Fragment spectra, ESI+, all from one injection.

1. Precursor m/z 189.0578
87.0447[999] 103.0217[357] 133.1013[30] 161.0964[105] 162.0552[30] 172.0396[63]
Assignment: Small ions: 87.0447 C4H7O2+. Candidate ion formulas, none certain: C8H13O3S+ (score 0.39, explains 54%). It comes off at 10.4 min.

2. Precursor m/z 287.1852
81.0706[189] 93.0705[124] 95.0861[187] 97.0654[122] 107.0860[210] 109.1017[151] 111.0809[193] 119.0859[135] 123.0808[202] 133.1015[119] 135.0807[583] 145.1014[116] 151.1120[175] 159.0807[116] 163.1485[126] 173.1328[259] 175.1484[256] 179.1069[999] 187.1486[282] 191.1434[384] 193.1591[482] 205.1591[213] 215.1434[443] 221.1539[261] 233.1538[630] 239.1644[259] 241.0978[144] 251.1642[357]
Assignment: The ion is C15H27O5+. This ion alone may not settle the call. It comes off at 10.5 min.
Peak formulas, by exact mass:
  251.1642 C15H23O3+ (loss of 2 H2O)
  239.1644 C14H23O3+ (loss of CH4O2)
  233.1538 C15H21O2+ (loss of 3 H2O)
  221.1539 C14H21O2+ (loss of CH6O3)
  215.1434 C15H19O+ (loss of H8O4)
  205.1591 C14H21O+ (loss of CH6O4)
  193.1591 C13H21O+ (loss of C2H6O4)
  191.1434 C13H19O+ (loss of C2H8O4)
  187.1486 C14H19+
  175.1484 C13H19+
  173.1328 C13H17+
  163.1485 C12H19+
  151.1120 C10H15O+
  145.1014 C11H13+
  135.0807 C9H11O+
  133.1015 C10H13+
  123.0808 C8H11O+
  119.0859 C9H11+
  111.0809 C7H11O+
  109.1017 C8H13+
  107.0860 C8H11+
  97.0654 C6H9O+
  95.0861 C7H11+
  93.0705 C7H9+
  81.0706 C6H9+

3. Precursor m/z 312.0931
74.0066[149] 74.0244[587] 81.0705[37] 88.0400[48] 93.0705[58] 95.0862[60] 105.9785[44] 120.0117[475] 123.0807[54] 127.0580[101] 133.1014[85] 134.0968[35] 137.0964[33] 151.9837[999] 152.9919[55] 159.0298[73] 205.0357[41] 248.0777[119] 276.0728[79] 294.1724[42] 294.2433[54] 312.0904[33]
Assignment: Neutral losses: CH2O2 + H2O to 248.0777. Small ions: 95.0862 C7H11+, 93.0705 C7H9+, 74.0244 C2H4NO2+. It comes off at 10.4 min.

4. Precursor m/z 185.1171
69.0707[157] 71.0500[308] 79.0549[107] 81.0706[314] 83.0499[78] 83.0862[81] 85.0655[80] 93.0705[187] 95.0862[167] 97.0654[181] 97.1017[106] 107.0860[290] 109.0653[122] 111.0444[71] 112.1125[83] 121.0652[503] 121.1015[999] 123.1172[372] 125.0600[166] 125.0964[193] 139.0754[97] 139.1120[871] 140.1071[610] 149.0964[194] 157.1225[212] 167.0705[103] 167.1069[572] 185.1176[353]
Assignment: Ion C10H17O3+, likely [M+H]+ of C10H16O3; structure open. It comes off at 10.5 min.
Peak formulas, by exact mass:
  185.1176 C10H17O3+ (precursor)
  167.1069 C10H15O2+ (loss of H2O)
  157.1225 C9H17O2+ (loss of CO)
  149.0964 C10H13O+ (loss of 2 H2O)
  139.1120 C9H15O+ (loss of CH2O2)
  139.0754 C8H11O2+ (loss of C2H6O)
  125.0964 C8H13O+ (loss of C2H4O2)
  125.0600 C7H9O2+ (loss of C3H8O)
  123.1172 C9H15+ (loss of CH2O3)
  121.1015 C9H13+ (loss of CH2O2 + H2O)
  121.0652 C8H9O+ (loss of C2H8O2)
  111.0444 C6H7O2+ (loss of C4H10O)
  109.0653 C7H9O+ (loss of C3H8O2)
  107.0860 C8H11+ (loss of C2H6O3)
  97.1017 C7H13+ (loss of C3H4O3)
  97.0654 C6H9O+ (loss of C4H8O2)
  95.0862 C7H11+ (loss of C3H6O3)
  93.0705 C7H9+ (loss of C3H8O3)
  85.0655 C5H9O+
  83.0862 C6H11+
  83.0499 C5H7O+
  81.0706 C6H9+
  79.0549 C6H7+
  71.0500 C4H7O+
  69.0707 C5H9+

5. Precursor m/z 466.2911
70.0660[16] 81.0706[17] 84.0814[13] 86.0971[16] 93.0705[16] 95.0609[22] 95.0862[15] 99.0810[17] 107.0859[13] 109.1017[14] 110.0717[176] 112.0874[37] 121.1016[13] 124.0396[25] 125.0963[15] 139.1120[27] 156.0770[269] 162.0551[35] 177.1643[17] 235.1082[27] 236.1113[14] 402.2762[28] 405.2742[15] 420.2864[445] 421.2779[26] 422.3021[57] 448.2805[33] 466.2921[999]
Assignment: Tentative composition C24H40N3O6+. This scan alone may not settle the call. It comes off at 10.5 min.
Peak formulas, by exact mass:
  466.2921 C24H40N3O6+ (precursor)
  448.2805 C24H38N3O5+ (loss of H2O)
  422.3021 C23H40N3O4+ (loss of CO2)
  420.2864 C23H38N3O4+ (loss of CH2O2)
  402.2762 C23H36N3O3+ (loss of CH2O2 + H2O)
  235.1082 C12H15N2O3+
  162.0551 C9H8NO2+
  156.0770 C6H10N3O2+
  139.1120 C9H15O+
  124.0396 C6H6NO2+
  112.0874 C5H10N3+
  110.0717 C5H8N3+
  95.0609 C5H7N2+

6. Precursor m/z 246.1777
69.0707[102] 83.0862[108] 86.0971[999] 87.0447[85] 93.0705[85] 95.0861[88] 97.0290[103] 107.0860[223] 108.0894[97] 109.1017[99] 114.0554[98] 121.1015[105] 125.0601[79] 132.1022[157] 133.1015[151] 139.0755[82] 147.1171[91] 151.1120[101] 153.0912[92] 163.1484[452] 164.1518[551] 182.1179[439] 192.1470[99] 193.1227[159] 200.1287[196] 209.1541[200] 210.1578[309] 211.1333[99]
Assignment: Neutral losses: 2 H2O to 210.1578. It comes off at 10.4 min.

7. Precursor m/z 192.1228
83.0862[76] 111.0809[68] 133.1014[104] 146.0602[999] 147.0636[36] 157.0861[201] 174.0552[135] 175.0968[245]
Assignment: The ion is C8H18NO4+. Much of the strong signal is not assigned to this ion. It comes off at 10.4 min.

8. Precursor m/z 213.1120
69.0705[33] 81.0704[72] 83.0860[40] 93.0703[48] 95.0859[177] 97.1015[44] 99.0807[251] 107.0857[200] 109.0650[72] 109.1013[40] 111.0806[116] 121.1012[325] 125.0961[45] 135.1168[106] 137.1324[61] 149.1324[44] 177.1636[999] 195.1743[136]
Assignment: The ion is C11H17O4+. It comes off at 10.5 min.
Peak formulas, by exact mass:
  135.1168 C10H15+ (loss of CH2O4)
  125.0961 C8H13O+ (loss of C3H4O3)
  121.1012 C9H13+ (loss of C2H4O4)
  111.0806 C7H11O+
  109.0650 C7H9O+
  107.0857 C8H11+
  99.0807 C6H11O+
  97.1015 C7H13+
  95.0859 C7H11+
  93.0703 C7H9+
  81.0704 C6H9+

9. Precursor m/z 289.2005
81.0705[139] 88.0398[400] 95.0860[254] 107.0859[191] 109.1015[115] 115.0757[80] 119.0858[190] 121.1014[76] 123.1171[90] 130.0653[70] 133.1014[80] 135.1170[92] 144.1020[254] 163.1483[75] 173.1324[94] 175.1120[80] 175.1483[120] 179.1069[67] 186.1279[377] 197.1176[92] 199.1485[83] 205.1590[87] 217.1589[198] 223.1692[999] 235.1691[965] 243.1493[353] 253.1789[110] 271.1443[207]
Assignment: Tentative composition C15H29O5+. This scan alone may not settle the call. It comes off at 10.4 min.
Peak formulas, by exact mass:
  235.1691 C15H23O2+ (loss of 3 H2O)
  223.1692 C14H23O2+ (loss of CH6O3)
  217.1589 C15H21O+ (loss of H8O4)
  205.1590 C14H21O+ (loss of CH8O4)
  199.1485 C15H19+ (loss of H10O5)
  175.1483 C13H19+
  175.1120 C12H15O+
  173.1324 C13H17+
  163.1483 C12H19+
  135.1170 C10H15+
  133.1014 C10H13+
  123.1171 C9H15+
  121.1014 C9H13+
  119.0858 C9H11+
  115.0757 C6H11O2+
  109.1015 C8H13+
  107.0859 C8H11+
  95.0860 C7H11+
  81.0705 C6H9+

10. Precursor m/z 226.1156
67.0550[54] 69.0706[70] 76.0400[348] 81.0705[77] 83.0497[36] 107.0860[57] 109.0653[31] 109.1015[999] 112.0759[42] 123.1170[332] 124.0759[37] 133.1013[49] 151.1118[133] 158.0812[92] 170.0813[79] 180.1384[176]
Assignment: Tentative composition C12H17O4+. What was isolated is the M+1 isotope of that ion. It comes off at 10.4 min.

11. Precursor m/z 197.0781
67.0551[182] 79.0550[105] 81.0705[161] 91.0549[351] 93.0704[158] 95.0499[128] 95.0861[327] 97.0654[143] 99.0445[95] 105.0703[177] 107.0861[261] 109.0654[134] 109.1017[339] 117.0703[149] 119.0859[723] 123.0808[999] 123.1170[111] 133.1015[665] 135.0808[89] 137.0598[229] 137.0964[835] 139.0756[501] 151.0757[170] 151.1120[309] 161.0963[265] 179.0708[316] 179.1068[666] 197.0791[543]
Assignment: Ion C8H14NaO4+, likely [M+Na]+ of C8H14O4; structure open. It comes off at 10.4 min.

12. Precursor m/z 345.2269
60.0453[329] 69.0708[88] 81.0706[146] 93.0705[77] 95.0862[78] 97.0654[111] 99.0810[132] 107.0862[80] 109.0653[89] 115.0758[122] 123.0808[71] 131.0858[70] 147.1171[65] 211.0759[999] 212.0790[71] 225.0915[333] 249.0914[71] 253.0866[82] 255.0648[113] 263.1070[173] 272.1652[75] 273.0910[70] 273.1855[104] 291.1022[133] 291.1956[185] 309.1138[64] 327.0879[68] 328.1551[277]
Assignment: Ion C18H33O6+, likely [M+H]+ of C18H32O6; structure open. Much of the strong signal is not assigned to this ion. It comes off at 10.4 min.

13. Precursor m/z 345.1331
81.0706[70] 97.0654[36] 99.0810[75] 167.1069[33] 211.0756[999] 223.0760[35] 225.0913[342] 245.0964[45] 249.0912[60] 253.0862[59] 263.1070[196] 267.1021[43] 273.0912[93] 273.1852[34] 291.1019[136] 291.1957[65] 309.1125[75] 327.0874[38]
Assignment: Ion C19H21O6+, likely [M+H]+ of C19H20O6; structure open. It comes off at 10.4 min.
Peak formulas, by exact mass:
  309.1125 C19H17O4+ (loss of 2 H2O)
  291.1019 C19H15O3+ (loss of 3 H2O)
  273.0912 C19H13O2+ (loss of H8O4)
  267.1021 C17H15O3+ (loss of C2H6O3)
  263.1070 C18H15O2+ (loss of CH6O4)
  253.0862 C16H13O3+ (loss of C3H8O3)
  249.0912 C17H13O2+ (loss of C2H8O4)
  245.0964 C18H13O+
  225.0913 C15H13O2+
  211.0756 C14H11O2+
  99.0810 C6H11O+
  81.0706 C6H9+
Structure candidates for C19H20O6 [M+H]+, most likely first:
  carpinontriol B, O=C1CCc2ccc(O)c(c2)-c2cc(ccc2O)CC(O)C(O)C1O (9%)
  O=C1CC(O)Cc2ccc(O)c(c2)-c2cc(ccc2O)CC(O)C1O (5%)
  Carpinontriol A, O=C1CC(O)C(O)Cc2ccc(O)c(c2)-c2cc(ccc2O)CC1O (4%)
  not listed (82%)

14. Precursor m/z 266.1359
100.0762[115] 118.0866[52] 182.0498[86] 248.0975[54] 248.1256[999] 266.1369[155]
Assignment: Neutral losses: H2O to 248.1256. Small ions: 118.0866 C5H12NO2+, 100.0762 C5H10NO+. Candidate ion formulas, none certain: C12H21NNaO4+ (score 0.34, explains 71%). It comes off at 10.4 min.

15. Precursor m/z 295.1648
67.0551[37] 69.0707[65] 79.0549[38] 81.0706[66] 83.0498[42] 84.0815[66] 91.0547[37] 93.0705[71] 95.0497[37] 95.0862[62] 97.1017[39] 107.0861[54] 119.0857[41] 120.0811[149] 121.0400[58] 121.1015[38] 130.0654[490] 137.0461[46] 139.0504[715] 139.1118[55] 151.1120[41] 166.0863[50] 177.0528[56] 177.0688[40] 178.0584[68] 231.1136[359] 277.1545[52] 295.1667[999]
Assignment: Tentative composition C15H23N2O4+. This scan alone may not settle the call. It comes off at 10.4 min.
Peak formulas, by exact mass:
  295.1667 C15H23N2O4+ (precursor)
  277.1545 C15H21N2O3+ (loss of H2O)
  231.1136 C13H15N2O2+ (loss of C2H8O2)
  166.0863 C9H12NO2+
  151.1120 C10H15O+
  139.1118 C9H15O+
  139.0504 C6H7N2O2+
  130.0654 C9H8N+
  121.1015 C9H13+
  121.0400 C6H5N2O+
  120.0811 C8H10N+
  119.0857 C9H11+
  107.0861 C8H11+
  97.1017 C7H13+
  95.0862 C7H11+
  95.0497 C6H7O+
  93.0705 C7H9+
  91.0547 C7H7+
  84.0815 C5H10N+
  83.0498 C5H7O+
  81.0706 C6H9+
  79.0549 C6H7+
  69.0707 C5H9+
  67.0551 C5H7+

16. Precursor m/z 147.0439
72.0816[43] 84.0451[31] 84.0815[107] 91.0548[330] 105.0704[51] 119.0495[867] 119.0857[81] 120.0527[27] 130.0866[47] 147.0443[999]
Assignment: Neutral losses: CO to 119.0495. Small ions: 91.0548 C7H7+, 84.0815 C5H10N+. Often a marker: 91.0548 (benzyl or tropylium); isomers are possible. It comes off at 10.5 min.

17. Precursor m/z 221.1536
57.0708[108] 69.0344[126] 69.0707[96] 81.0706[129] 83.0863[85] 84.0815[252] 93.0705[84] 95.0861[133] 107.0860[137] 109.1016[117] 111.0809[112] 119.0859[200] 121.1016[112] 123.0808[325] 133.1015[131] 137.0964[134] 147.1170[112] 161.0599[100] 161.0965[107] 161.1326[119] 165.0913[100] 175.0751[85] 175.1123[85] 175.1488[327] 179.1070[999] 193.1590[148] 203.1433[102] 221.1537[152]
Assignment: Neutral losses: CO to 193.1590, C3H6 to 179.1070, CH2O2 to 175.1488, C2H4O2 to 161.1326. Small ions: 161.1326 C12H17+, 147.1170 C11H15+, 133.1015 C10H13+, 121.1016 C9H13+, 119.0859 C9H11+, 111.0809 C7H11O+, 109.1016 C8H13+, 107.0860 C8H11+, 95.0861 C7H11+, 93.0705 C7H9+, 84.0815 C5H10N+, 83.0863 C6H11+, 81.0706 C6H9+, 69.0707 C5H9+, 69.0344 C4H5O+, 57.0708 C4H9+. Often a marker: 84.0815 (lysine or pipecolate immonium); isomers are possible. It comes off at 10.5 min.

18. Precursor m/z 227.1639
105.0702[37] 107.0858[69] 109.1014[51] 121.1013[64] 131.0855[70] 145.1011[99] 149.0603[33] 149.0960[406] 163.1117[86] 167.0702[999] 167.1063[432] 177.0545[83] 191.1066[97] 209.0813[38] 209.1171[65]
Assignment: Ion C13H23O3+, likely [M+H]+ of C13H22O3; structure open. Much of the strong signal is not assigned to this ion. It comes off at 10.5 min.

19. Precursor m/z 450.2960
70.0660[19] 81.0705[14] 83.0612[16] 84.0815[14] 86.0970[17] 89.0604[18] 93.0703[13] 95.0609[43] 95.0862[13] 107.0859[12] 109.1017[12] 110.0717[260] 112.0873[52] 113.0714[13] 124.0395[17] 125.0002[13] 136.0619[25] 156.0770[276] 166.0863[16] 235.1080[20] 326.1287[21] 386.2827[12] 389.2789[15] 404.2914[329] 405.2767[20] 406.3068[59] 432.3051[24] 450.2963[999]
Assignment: Ion C24H40N3O5+, likely [M+H]+ of C24H39N3O5; structure open. It comes off at 10.4 min.
Peak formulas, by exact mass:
  450.2963 C24H40N3O5+ (precursor)
  406.3068 C23H40N3O3+ (loss of CO2)
  405.2767 C23H37N2O4+ (loss of CH3NO)
  404.2914 C23H38N3O3+ (loss of CH2O2)
  235.1080 C12H15N2O3+
  166.0863 C9H12NO2+
  156.0770 C6H10N3O2+
  136.0619 C4H10NO4+
  124.0395 C6H6NO2+
  112.0873 C5H10N3+
  110.0717 C5H8N3+
  95.0609 C5H7N2+
  86.0970 C5H12N+
  84.0815 C5H10N+
  83.0612 C4H7N2+
  81.0705 C6H9+
  70.0660 C4H8N+

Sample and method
Source: Mus musculus
Acquired on: Q-Exactive
Study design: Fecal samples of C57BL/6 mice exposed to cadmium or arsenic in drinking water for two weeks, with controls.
Run details: material: feces; method: nanoLC Q-Exactive positive DDA; time: 2 weeks exposure; strain: C57BL/6; medium: drinking water
Dataset: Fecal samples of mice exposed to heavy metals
